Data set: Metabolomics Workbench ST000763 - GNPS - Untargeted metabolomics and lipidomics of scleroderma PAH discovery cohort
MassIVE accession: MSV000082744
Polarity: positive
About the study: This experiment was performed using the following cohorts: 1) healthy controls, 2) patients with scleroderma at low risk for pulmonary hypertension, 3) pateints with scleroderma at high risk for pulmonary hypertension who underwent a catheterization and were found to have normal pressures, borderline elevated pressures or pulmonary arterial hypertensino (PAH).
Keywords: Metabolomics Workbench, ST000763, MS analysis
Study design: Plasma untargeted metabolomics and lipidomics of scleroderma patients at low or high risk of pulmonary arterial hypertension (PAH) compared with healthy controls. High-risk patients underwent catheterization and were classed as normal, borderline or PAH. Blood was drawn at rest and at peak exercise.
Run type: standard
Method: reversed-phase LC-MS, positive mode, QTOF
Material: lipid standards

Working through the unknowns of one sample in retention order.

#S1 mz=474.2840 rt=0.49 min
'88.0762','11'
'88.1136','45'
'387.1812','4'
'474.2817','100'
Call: Fragments with one fitting formula: 88.1136 C5H14N+, 88.0762 C4H10NO+. Ranked ion formulas (unconfirmed): C27H40NO6+ (score 0.29, explains 89%). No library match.

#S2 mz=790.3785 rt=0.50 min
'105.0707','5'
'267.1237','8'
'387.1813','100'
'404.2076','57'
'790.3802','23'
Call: Ion formula probably C44H56NO12+. This ion alone may not settle the call. Confidence 0.70.
Peaks: 105.0707 = C8H9+ | 267.1237 = C14H19O5+ | 387.1813 = C22H27O6+ | 404.2076 = C22H30NO6+ | 790.3802 = C44H56NO12+ (precursor)

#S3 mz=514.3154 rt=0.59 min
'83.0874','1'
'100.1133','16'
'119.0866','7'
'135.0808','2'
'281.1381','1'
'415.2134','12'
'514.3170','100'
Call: Fragments with one fitting formula: 100.1133 C6H14N+. Ranked ion formulas (unconfirmed): C30H44NO6+ (score 0.27, explains 87%). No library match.

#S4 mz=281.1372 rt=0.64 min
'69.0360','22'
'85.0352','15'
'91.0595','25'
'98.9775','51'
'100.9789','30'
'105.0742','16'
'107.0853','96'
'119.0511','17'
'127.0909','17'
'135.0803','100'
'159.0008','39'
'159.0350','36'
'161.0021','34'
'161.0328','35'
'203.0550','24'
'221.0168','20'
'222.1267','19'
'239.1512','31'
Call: Precursor loses C6H10O4 to 135.0803. No formula scored well. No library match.

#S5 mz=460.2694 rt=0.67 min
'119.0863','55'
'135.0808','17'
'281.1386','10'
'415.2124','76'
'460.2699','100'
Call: Ion formula probably C26H38NO6+. Confidence 0.59.
Peaks: 119.0863 = C9H11+ | 135.0808 = C9H11O+ | 281.1386 = C15H21O5+ | 415.2124 = C24H31O6+ (loss of C2H7N) | 460.2699 = C26H38NO6+ (precursor)

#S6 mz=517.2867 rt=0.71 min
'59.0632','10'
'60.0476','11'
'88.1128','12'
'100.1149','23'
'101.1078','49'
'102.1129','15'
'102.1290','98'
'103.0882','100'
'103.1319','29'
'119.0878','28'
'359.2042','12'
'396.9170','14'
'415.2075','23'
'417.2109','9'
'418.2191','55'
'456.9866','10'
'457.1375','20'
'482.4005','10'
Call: Fragments with one fitting formula: 103.0882 C4H11N2O+, 102.1290 C6H16N+, 101.1078 C5H13N2+, 88.1128 C5H14N+. No formula scored well. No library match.

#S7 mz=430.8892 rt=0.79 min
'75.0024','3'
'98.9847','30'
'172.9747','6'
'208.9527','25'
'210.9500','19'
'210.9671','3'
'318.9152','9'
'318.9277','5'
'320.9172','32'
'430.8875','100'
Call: Reads as inorganic or metal-containing ion. Confidence 0.80.

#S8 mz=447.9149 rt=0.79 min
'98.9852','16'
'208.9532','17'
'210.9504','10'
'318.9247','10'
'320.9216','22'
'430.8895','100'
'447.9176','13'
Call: Reads as inorganic or metal-containing ion. Confidence 0.80.

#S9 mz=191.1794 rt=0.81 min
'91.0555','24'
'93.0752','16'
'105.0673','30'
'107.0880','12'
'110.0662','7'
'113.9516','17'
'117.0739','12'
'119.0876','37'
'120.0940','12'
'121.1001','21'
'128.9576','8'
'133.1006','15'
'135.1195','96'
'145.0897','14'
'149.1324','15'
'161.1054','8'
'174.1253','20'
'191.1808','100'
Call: Composition C14H23+; not identified further. A better scan would help confirm this.

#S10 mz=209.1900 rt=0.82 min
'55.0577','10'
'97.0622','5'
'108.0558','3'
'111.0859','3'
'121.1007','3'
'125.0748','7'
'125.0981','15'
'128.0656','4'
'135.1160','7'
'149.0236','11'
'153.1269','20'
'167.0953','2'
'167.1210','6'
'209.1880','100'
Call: Ion formula probably C14H25O+.

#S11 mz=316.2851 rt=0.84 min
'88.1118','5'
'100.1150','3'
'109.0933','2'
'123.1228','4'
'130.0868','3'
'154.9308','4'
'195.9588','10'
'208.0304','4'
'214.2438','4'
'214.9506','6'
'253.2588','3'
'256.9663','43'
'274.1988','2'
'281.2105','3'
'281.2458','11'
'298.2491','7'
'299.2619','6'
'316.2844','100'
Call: Ion formula probably C18H38NO3+.

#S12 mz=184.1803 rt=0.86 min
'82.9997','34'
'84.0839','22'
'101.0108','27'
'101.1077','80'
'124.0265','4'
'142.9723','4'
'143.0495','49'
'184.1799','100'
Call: Ion formula probably C10H22N3+. This ion alone may not settle the call.

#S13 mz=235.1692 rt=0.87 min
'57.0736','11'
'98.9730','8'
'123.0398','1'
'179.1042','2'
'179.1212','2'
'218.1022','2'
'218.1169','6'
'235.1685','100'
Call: Ion formula probably C15H23O2+.

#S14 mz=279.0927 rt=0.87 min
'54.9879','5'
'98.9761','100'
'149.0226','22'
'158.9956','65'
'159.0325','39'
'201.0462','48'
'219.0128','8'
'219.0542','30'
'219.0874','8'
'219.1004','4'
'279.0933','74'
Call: Reads as metal adduct ion. Confidence 0.56.

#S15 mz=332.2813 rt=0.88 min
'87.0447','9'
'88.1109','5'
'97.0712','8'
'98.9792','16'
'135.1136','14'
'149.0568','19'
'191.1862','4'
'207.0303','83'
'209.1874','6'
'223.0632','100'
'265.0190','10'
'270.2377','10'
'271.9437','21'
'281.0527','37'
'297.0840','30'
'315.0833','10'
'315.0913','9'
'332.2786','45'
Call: Reads as siloxane background ion. Confidence 0.95.

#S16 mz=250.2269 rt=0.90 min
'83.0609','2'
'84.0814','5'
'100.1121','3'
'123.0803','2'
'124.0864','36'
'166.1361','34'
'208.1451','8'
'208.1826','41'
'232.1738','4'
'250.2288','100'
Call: Likely formula C15H27N3 ([M+H]+, ion C15H28N3+). Confidence 0.86.
Peaks: 83.0609 = C4H7N2+ | 84.0814 = C5H10N+ | 100.1121 = C6H14N+ | 124.0864 = C6H10N3+ | 208.1826 = C12H22N3+ (loss of C3H6) | 250.2288 = C15H28N3+ (precursor)

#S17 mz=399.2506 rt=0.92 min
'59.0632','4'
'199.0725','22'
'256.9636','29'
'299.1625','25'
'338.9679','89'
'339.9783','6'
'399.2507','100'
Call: Ion formula probably C18H40O7P+.

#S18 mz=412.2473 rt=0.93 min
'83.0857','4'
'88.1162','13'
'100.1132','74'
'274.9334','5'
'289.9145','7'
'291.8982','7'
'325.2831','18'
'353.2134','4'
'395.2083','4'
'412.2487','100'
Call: Fragments with one fitting formula: 100.1132 C6H14N+, 83.0857 C6H11+. Ranked ion formulas (unconfirmed): C25H34NO4+ (score 0.22, explains 50%). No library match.

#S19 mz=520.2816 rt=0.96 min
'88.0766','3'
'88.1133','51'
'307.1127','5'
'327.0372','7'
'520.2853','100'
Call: Fragments with one fitting formula: 88.1133 C5H14N+, 88.0766 C4H10NO+. No formula scored well. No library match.

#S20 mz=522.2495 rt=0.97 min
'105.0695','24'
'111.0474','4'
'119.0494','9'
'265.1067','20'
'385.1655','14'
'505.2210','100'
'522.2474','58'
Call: Precursor loses NH3 to 505.2210. No formula scored well. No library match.

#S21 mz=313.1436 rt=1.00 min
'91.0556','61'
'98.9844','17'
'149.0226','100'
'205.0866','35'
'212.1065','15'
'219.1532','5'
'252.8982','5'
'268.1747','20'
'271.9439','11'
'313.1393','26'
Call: Likely Benzyl butyl phthalate, CCCCOC(=O)c1ccccc1C(=O)OCc1ccccc1 or a close isomer (C19H20O4, [M+H]+). Likely class: Benzene and substituted derivatives. Confidence 0.88.
Peaks: 91.0556 = C7H7+ | 149.0226 = C8H5O3+ | 205.0866 = C12H13O3+
Ranked candidates for C19H20O4 [M+H]+: 0.88 Benzyl butyl phthalate, CCCCOC(=O)c1ccccc1C(=O)OCc1ccccc1 | 0.12 something else

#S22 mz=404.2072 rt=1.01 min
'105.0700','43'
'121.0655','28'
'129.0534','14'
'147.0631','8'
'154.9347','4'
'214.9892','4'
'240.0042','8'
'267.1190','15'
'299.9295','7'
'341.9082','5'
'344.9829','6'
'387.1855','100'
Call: Ion formula probably C22H30NO6+. This ion alone may not settle the call.

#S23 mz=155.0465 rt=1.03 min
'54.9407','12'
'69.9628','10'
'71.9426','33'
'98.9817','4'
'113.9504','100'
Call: Reads as inorganic or metal-containing ion. Confidence 0.80.

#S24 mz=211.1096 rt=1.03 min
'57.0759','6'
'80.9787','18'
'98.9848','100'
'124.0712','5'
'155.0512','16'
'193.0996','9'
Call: Tentatively Di-n-butyl phosphate, CCCCOP(=O)(O)OCCCC or a related isomer (C8H19O4P, [M+H]+). Confidence 0.62.
Peaks: 98.9848 = H4O4P+ | 193.0996 = C8H18O3P+ (loss of H2O)
Ranked candidates for C8H19O4P [M+H]+: 0.47 Di-n-butyl phosphate, CCCCOP(=O)(O)OCCCC | 0.09 bis(2-methylpropyl) hydrogen phosphate, CC(C)COP(=O)(O)OCC(C)C | 0.44 something else

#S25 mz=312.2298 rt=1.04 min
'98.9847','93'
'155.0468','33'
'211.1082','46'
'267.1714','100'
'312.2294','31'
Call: Likely formula C14H31O4P ([M+NH4]+, ion C14H35NO4P+). Likely class: Organic phosphoric acids and derivatives. Confidence 0.71.
Peaks: 98.9847 = H4O4P+ | 155.0468 = C4H12O4P+ | 211.1082 = C8H20O4P+ | 267.1714 = C12H28O4P+ (loss of C2H7N) | 312.2294 = C14H35NO4P+ (precursor)
Ranked candidates for C14H31O4P [M+NH4]+: 0.11 dibutyl hexyl phosphate, CCCCCCOP(=O)(OCCCC)OCCCC | 0.04 butyl ethyl octyl phosphate, CCCCCCCCOP(=O)(OCC)OCCCC | 0.85 something else
